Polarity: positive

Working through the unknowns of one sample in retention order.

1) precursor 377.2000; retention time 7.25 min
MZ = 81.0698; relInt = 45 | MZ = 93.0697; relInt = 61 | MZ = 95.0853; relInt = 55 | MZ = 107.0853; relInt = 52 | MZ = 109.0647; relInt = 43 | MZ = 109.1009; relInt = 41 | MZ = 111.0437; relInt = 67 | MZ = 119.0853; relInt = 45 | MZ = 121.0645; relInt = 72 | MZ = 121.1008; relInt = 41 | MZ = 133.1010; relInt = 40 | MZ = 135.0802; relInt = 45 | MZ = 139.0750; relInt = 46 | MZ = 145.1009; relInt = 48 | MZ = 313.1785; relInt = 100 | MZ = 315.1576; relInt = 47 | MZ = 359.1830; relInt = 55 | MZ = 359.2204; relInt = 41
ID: Ranked ion formulas (unconfirmed): C19H29N4O2S+ (score 0.25, explains 85%). Small ions: 135.0802 C9H11O+, 121.0645 C8H9O+, 119.0853 C9H11+, 111.0437 C6H7O2+, 109.1009 C8H13+, 109.0647 C7H9O+, 107.0853 C8H11+, 95.0853 C7H11+, 93.0697 C7H9+, 81.0698 C6H9+.

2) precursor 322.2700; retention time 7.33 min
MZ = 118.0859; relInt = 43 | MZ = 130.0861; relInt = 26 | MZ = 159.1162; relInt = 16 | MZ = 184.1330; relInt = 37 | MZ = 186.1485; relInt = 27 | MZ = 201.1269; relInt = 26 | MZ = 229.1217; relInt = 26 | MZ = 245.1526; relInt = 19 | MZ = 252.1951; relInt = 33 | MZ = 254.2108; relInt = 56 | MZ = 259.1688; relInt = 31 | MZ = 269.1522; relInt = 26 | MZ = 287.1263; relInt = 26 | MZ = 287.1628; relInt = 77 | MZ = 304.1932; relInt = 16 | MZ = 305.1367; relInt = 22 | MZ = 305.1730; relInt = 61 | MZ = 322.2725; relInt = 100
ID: Small ions: 130.0861 C6H12NO2+, 118.0859 C5H12NO2+.

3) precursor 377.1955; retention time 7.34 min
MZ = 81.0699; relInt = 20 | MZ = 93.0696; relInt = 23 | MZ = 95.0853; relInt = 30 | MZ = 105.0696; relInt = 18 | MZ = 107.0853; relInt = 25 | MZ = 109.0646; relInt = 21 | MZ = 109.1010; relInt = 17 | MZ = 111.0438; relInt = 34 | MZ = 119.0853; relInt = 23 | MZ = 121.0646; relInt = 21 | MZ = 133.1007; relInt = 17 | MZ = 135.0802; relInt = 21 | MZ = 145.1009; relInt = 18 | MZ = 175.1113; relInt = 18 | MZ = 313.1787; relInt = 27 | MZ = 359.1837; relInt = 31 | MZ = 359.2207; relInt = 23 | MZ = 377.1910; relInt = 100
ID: Ion C21H29O6+, likely [M+H]+ of C21H28O6; structure open. (p = 0.82).
Fragment ions: 377.1910: precursor; 359.1837: C21H27O5+; 313.1787: C20H25O3+; 175.1113: C12H15O+; 135.0802: C9H11O+; 121.0646: C8H9O+; 119.0853: C9H11+; 111.0438: C6H7O2+; 109.1010: C8H13+; 109.0646: C7H9O+; 107.0853: C8H11+; 105.0696: C8H9+; 95.0853: C7H11+; 93.0696: C7H9+; 81.0699: C6H9+

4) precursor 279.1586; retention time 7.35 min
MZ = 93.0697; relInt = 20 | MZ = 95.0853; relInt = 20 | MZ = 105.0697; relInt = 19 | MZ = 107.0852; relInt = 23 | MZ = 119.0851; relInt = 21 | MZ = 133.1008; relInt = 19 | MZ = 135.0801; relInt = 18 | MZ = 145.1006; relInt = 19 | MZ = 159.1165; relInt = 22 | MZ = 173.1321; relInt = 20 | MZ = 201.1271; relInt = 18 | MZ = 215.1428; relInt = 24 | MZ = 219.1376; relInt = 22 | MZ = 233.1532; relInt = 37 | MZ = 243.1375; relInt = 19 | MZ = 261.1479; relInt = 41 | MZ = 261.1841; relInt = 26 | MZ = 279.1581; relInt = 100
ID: Ion C16H23O4+, likely [M+H]+ of C16H22O4; structure open. (p = 0.87).
Fragment ions: 279.1581: precursor; 261.1479: C16H21O3+; 243.1375: C16H19O2+; 233.1532: C15H21O2+; 219.1376: C14H19O2+; 215.1428: C15H19O+; 201.1271: C14H17O+; 173.1321: C13H17+; 135.0801: C9H11O+; 119.0851: C9H11+; 107.0852: C8H11+; 105.0697: C8H9+; 95.0853: C7H11+; 93.0697: C7H9+

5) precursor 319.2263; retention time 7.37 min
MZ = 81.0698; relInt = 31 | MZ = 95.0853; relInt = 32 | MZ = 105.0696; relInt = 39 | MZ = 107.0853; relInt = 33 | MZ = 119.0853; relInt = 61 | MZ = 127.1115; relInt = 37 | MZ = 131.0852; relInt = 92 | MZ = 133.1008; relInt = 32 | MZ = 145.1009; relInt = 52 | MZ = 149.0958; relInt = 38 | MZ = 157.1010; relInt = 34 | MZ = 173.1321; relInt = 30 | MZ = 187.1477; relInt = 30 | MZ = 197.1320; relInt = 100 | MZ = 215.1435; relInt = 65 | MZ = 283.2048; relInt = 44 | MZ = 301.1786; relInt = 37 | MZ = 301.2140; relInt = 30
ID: Ion formula C20H31O3+; adduct and structure open. (p = 1.00).
Fragment ions: 283.2048: C20H27O+; 215.1435: C15H19O+; 187.1477: C14H19+; 173.1321: C13H17+; 157.1010: C12H13+; 149.0958: C10H13O+; 131.0852: C10H11+; 127.1115: C8H15O+; 119.0853: C9H11+; 107.0853: C8H11+; 105.0696: C8H9+; 95.0853: C7H11+; 81.0698: C6H9+

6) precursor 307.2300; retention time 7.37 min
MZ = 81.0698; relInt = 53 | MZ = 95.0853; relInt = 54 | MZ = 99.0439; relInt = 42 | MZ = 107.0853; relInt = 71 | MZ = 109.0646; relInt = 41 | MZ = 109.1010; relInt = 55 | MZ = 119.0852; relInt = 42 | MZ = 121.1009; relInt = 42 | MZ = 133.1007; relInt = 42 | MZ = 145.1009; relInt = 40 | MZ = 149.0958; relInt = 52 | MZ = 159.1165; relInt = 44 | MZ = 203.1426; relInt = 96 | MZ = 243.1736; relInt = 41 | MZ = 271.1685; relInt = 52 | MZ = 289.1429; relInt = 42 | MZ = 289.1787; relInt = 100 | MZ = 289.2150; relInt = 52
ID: Small ions: 107.0853 C8H11+, 99.0439 C5H7O2+, 95.0853 C7H11+, 81.0698 C6H9+.

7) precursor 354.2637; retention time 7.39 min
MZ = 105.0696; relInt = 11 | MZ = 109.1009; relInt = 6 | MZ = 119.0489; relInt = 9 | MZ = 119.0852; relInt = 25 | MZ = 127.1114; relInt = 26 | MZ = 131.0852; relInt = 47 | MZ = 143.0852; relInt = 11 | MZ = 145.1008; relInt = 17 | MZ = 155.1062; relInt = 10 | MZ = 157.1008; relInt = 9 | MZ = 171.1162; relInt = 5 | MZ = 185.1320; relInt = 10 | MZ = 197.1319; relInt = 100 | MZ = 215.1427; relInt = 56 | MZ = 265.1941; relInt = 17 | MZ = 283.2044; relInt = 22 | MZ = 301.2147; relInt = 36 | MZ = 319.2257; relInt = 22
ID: Tentative composition C20H36NO4+. (p = 0.61).
Fragment ions: 319.2257: C20H31O3+; 301.2147: C20H29O2+; 283.2044: C20H27O+; 265.1941: C20H25+; 185.1320: C14H17+; 171.1162: C13H15+; 157.1008: C12H13+; 155.1062: C9H15O2+; 143.0852: C11H11+; 131.0852: C10H11+; 127.1114: C8H15O+; 119.0852: C9H11+; 119.0489: C8H7O+; 109.1009: C8H13+; 105.0696: C8H9+

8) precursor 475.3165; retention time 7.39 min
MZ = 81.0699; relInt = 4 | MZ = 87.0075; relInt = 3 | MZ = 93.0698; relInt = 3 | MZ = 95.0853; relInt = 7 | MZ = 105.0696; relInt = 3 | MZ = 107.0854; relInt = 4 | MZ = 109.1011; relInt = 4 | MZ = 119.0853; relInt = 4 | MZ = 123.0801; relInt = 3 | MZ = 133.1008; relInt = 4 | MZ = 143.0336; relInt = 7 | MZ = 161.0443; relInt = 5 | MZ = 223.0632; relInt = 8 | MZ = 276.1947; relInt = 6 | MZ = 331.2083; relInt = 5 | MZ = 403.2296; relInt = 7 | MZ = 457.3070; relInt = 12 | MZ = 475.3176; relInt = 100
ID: Ion formula C27H43N2O5+; adduct and structure open. A better scan would help confirm this. (p = 0.93).
Fragment ions: 475.3176: precursor; 276.1947: C17H26NO2+; 223.0632: C14H9NO2+•; 161.0443: C6H9O5+; 143.0336: C6H7O4+; 123.0801: C8H11O+; 119.0853: C9H11+; 109.1011: C8H13+; 107.0854: C8H11+; 105.0696: C8H9+; 95.0853: C7H11+; 93.0698: C7H9+; 87.0075: C3H3O3+; 81.0699: C6H9+

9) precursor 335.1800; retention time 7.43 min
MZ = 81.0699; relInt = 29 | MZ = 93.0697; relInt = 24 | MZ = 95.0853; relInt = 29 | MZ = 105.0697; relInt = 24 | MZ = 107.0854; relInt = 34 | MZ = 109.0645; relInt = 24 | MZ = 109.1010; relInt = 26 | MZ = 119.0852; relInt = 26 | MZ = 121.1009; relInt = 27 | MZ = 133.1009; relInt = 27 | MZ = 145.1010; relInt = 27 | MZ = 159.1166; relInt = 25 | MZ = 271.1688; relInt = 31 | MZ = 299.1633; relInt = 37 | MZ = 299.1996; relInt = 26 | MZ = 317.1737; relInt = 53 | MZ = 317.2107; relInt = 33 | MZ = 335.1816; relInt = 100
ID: Reads as calcium adduct ion (CaC14H33NO3S+). (p = 0.51)

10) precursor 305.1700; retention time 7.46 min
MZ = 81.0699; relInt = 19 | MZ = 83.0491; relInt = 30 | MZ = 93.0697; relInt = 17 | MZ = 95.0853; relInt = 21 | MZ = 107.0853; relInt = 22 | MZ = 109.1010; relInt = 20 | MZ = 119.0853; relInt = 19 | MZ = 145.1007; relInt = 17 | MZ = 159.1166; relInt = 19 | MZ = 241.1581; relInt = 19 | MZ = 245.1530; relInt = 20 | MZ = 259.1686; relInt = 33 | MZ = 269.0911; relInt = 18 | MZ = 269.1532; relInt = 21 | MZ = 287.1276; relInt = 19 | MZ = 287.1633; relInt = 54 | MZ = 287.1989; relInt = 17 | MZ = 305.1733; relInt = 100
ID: Small ions: 109.1010 C8H13+, 107.0853 C8H11+, 95.0853 C7H11+, 93.0697 C7H9+, 83.0491 C5H7O+, 81.0699 C6H9+.

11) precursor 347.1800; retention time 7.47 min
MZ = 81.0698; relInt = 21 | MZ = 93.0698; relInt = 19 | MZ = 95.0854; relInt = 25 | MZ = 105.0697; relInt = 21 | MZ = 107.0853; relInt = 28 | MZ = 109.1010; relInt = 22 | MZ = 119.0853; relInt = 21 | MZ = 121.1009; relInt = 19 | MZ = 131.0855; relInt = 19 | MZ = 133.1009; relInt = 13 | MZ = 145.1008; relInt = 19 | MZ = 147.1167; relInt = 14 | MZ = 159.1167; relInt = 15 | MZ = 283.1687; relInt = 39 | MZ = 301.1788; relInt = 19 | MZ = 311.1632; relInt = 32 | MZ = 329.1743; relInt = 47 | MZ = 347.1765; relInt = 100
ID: Small ions: 147.1167 C11H15+, 131.0855 C10H11+, 119.0853 C9H11+, 109.1010 C8H13+, 107.0853 C8H11+, 105.0697 C8H9+, 95.0854 C7H11+, 93.0698 C7H9+, 81.0698 C6H9+.

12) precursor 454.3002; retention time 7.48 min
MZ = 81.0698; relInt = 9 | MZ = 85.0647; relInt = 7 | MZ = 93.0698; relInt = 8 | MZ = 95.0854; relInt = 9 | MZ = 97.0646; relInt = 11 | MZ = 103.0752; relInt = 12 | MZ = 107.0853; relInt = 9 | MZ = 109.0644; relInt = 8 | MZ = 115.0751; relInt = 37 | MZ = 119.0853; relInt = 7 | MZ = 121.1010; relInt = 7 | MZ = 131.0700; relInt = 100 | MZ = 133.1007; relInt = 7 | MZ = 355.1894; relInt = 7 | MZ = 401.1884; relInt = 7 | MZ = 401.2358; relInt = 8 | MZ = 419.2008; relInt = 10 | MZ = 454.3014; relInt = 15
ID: Ranked ion formulas (unconfirmed): C21H44NO9+ (score 0.65, explains 83%). Top candidate: [M+NH4]+ of C21H40O9. Assuming C21H44NO9+: peaks explained: 131.0700 C6H11O3+, 119.0853 C9H11+, 115.0751 C6H11O2+, 109.0644 C7H9O+, 107.0853 C8H11+, 103.0752 C5H11O2+, 97.0646 C6H9O+, 95.0854 C7H11+, 93.0698 C7H9+, 85.0647 C5H9O+, 81.0698 C6H9+.

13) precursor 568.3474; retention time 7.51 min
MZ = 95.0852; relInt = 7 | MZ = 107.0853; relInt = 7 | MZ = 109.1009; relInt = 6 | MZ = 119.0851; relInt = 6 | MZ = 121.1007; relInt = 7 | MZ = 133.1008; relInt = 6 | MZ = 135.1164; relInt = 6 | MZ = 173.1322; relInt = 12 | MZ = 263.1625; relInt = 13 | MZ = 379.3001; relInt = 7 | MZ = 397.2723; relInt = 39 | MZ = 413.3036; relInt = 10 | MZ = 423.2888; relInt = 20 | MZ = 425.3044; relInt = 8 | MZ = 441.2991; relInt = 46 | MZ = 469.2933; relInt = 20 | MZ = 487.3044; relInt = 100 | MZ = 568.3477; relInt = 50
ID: Small ions: 173.1322 C13H17+, 135.1164 C10H15+, 119.0851 C9H11+, 109.1009 C8H13+, 107.0853 C8H11+, 95.0852 C7H11+.

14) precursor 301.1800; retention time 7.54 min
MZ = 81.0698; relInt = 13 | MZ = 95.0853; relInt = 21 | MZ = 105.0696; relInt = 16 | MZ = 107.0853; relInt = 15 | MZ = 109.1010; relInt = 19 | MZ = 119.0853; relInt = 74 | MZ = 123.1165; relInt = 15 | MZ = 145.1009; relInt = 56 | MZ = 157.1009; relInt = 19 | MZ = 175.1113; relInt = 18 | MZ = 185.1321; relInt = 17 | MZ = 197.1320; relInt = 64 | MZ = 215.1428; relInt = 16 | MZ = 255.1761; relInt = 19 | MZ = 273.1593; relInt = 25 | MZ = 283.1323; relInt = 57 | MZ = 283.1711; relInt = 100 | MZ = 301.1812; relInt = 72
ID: Small ions: 157.1009 C12H13+, 123.1165 C9H15+, 119.0853 C9H11+, 109.1010 C8H13+, 107.0853 C8H11+, 105.0696 C8H9+, 95.0853 C7H11+, 81.0698 C6H9+.

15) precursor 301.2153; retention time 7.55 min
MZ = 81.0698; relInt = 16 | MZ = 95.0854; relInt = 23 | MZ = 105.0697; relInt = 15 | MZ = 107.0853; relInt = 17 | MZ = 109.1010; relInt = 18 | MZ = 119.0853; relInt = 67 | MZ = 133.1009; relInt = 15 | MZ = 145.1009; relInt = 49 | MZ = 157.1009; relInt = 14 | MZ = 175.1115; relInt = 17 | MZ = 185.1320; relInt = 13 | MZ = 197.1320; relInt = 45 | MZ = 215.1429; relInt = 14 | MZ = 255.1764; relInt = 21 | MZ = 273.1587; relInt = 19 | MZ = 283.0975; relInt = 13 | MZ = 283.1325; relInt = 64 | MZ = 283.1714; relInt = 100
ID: Tentative composition C20H29O2+. (p = 0.82).
Fragment ions: 215.1429: C15H19O+; 197.1320: C15H17+; 185.1320: C14H17+; 175.1115: C12H15O+; 157.1009: C12H13+; 119.0853: C9H11+; 109.1010: C8H13+; 107.0853: C8H11+; 105.0697: C8H9+; 95.0854: C7H11+; 81.0698: C6H9+

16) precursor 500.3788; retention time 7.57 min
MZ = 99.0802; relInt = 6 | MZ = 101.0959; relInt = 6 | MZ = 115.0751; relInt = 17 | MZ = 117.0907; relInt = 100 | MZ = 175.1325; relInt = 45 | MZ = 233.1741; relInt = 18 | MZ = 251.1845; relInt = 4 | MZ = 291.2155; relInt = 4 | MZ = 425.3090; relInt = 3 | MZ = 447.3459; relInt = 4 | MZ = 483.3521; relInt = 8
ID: Likely PPG (8), CC(O)COC(C)COC(C)COC(C)COC(C)COC(C)COC(C)COC(C)CO (C24H50O9, [M+NH4]+). (p = 0.76).
Ranked candidates for C24H50O9 [M+NH4]+: PPG (8), CC(O)COC(C)COC(C)COC(C)COC(C)COC(C)COC(C)COC(C)CO, p=0.76; OCCCOCCCOCCCOCCCOCCCOCCCOCCCOCCCO, p=0.05; CC(O)COC(C)COC(C)COC(C)COCC(C)OCC(C)OCC(C)OCC(C)O, p=0.04; something else, p=0.15
Fragment ions: 483.3521: C24H51O9+; 233.1741: C12H25O4+; 175.1325: C9H19O3+; 117.0907: C6H13O2+; 115.0751: C6H11O2+; 101.0959: C6H13O+; 99.0802: C6H11O+

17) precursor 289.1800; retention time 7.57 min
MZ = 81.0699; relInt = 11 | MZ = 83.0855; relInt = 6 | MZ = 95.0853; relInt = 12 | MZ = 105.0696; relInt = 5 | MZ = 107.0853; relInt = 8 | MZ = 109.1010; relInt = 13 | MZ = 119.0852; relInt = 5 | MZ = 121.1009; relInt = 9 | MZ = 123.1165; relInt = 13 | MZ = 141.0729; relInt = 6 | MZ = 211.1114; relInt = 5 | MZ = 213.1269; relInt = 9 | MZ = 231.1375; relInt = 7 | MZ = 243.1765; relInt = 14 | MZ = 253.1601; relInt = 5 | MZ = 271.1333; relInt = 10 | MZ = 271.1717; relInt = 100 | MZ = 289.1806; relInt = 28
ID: Ion formula C18H25O3+; adduct and structure open.

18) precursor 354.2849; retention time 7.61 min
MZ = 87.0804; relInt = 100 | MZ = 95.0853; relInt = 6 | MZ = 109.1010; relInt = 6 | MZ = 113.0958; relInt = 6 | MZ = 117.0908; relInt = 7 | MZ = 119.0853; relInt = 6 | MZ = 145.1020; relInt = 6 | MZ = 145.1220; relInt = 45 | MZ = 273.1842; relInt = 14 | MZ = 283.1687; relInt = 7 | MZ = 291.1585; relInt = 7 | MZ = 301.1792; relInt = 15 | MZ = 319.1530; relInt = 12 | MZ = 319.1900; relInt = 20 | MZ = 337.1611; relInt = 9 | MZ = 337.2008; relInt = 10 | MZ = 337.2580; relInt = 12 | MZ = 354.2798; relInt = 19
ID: Ion C17H40NO6+, likely [M+NH4]+ of C17H36O6; structure open. Likely class: Organooxygen compounds. (p = 0.82).
Ranked candidates for C17H36O6 [M+NH4]+: CCOCC(C)OCC(C)OCC(C)OCC(C)OCC(C)O, p=0.22; CCOC(C)COC(C)COC(C)COC(C)COC(C)CO, p=0.04; something else, p=0.74
Fragment ions: 337.2580: C17H37O6+; 145.1220: C8H17O2+; 119.0853: C9H11+; 117.0908: C6H13O2+; 113.0958: C7H13O+; 109.1010: C8H13+; 95.0853: C7H11+; 87.0804: C5H11O+

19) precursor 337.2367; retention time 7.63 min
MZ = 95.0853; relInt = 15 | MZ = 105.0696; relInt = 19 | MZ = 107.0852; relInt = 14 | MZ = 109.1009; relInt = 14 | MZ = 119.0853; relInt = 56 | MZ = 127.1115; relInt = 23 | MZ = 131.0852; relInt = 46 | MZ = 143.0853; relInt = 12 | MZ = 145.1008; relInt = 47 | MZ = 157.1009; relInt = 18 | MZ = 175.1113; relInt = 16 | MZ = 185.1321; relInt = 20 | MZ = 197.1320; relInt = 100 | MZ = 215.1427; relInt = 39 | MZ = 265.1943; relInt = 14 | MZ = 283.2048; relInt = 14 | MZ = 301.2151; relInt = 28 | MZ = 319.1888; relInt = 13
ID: Ion C20H33O4+, likely [M+H]+ of C20H32O4; structure open. (p = 0.88).
Fragment ions: 301.2151: C20H29O2+; 283.2048: C20H27O+; 265.1943: C20H25+; 185.1321: C14H17+; 175.1113: C12H15O+; 157.1009: C12H13+; 143.0853: C11H11+; 131.0852: C10H11+; 127.1115: C8H15O+; 119.0853: C9H11+; 109.1009: C8H13+; 107.0852: C8H11+; 105.0696: C8H9+; 95.0853: C7H11+

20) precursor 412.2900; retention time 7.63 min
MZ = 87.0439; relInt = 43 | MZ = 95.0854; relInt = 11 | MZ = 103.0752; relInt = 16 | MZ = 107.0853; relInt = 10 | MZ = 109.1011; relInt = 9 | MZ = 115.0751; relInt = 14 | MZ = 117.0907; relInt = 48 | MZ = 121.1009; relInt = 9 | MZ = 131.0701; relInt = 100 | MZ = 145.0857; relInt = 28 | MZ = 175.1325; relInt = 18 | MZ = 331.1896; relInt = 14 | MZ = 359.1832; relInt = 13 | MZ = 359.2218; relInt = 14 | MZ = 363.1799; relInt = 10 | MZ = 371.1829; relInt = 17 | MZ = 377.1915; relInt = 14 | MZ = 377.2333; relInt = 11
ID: Ion C19H42NO8+, likely [M+NH4]+ of C19H38O8; structure open. (p = 0.77).
Fragment ions: 175.1325: C9H19O3+; 131.0701: C6H11O3+; 117.0907: C6H13O2+; 115.0751: C6H11O2+; 109.1011: C8H13+; 107.0853: C8H11+; 103.0752: C5H11O2+; 95.0854: C7H11+; 87.0439: C4H7O2+

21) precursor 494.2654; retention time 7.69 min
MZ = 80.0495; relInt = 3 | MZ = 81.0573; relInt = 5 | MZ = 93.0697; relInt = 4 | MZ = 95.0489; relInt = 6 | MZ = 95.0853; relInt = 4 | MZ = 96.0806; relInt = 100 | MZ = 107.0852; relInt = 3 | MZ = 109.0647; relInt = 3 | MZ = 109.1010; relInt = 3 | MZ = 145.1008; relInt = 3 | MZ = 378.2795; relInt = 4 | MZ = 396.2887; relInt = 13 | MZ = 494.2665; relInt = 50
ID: Ranked ion formulas (unconfirmed): C26H41NO6P+ (score 0.88, explains 96%). Top candidate: [M+H]+ of C26H40NO6P. Assuming C26H41NO6P+: fragment formulas: 396.2887 C26H38NO2+, 96.0806 C6H10N+, 95.0489 C6H7O+, 93.0697 C7H9+. Losses from the precursor: H3PO4 to 396.2887.

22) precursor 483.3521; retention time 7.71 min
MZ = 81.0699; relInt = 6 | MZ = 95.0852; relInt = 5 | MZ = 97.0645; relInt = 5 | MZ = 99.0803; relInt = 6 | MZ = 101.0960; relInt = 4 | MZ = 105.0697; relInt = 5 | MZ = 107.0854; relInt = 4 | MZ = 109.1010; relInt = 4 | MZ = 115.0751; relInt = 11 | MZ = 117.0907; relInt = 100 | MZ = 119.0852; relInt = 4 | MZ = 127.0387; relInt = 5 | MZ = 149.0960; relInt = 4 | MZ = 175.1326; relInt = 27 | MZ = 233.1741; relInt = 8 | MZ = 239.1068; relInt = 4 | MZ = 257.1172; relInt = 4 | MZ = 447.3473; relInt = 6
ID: Likely PPG (8), CC(O)COC(C)COC(C)COC(C)COC(C)COC(C)COC(C)COC(C)CO or a close isomer (C24H50O9, [M+H]+). Likely class: Organooxygen compounds. (p = 0.88).
Ranked candidates for C24H50O9 [M+H]+: PPG (8), CC(O)COC(C)COC(C)COC(C)COC(C)COC(C)COC(C)COC(C)CO, p=0.32; CC(O)COC(C)COC(C)COC(C)COCC(C)OCC(C)OCC(C)OCC(C)O, p=0.06; something else, p=0.62
Fragment ions: 233.1741: C12H25O4+; 175.1326: C9H19O3+; 127.0387: C6H7O3+; 117.0907: C6H13O2+; 115.0751: C6H11O2+; 109.1010: C8H13+; 105.0697: C8H9+; 101.0960: C6H13O+; 99.0803: C6H11O+; 97.0645: C6H9O+; 95.0852: C7H11+; 81.0699: C6H9+

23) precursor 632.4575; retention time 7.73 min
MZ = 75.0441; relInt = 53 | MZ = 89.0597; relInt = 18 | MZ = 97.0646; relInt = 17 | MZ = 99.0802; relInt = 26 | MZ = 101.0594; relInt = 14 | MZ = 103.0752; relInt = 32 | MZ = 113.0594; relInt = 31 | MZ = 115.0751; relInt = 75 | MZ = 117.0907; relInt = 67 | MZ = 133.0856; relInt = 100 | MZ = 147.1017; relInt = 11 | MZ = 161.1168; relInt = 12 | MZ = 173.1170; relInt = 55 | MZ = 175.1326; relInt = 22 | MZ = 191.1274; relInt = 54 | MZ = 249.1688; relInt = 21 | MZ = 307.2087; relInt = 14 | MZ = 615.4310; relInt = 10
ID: [M+NH4]+ of C30H62O12; a weak lead is CC(O)COC(C)COC(C)COC(COCC(C)OCC(C)OC(C)CO)COCC(C)OCC(C)OC(C)CO or something close to it. (p = 0.51).
Fragment ions: 615.4310: C30H63O12+; 249.1688: C12H25O5+; 191.1274: C9H19O4+; 175.1326: C9H19O3+; 173.1170: C9H17O3+; 161.1168: C8H17O3+; 147.1017: C7H15O3+; 117.0907: C6H13O2+; 115.0751: C6H11O2+; 113.0594: C6H9O2+; 103.0752: C5H11O2+; 101.0594: C5H9O2+; 99.0802: C6H11O+; 97.0646: C6H9O+; 89.0597: C4H9O2+; 75.0441: C3H7O2+

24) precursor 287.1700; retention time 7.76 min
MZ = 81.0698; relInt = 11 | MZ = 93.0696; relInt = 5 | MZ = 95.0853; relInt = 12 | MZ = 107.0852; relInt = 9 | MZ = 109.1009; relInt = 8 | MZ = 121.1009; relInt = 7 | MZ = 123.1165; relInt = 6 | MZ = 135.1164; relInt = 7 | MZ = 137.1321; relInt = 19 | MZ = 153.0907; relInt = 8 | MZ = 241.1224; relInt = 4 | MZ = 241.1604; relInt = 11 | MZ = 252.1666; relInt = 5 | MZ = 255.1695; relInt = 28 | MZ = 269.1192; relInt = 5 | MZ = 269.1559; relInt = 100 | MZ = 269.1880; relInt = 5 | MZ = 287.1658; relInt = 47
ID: Small ions: 81.0698 C6H9+.

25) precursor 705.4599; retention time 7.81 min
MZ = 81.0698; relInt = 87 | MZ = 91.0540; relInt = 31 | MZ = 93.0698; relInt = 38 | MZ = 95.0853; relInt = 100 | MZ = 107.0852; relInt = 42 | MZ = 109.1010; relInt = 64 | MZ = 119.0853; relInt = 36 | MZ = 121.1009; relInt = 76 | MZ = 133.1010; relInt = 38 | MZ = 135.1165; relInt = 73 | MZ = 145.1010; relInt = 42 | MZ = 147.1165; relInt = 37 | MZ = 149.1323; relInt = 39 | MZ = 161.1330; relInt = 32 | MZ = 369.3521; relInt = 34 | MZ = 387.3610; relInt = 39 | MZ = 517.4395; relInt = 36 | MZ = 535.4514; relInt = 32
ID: Ranked ion formulas (unconfirmed): C39H66N2O7P+ (score 0.15, explains 100%). Small ions: 149.1323 C11H17+, 147.1165 C11H15+, 135.1165 C10H15+, 119.0853 C9H11+, 109.1010 C8H13+, 107.0852 C8H11+, 95.0853 C7H11+, 93.0698 C7H9+, 91.0540 C7H7+, 81.0698 C6H9+. Possible markers: 91.0540 (benzyl or tropylium).
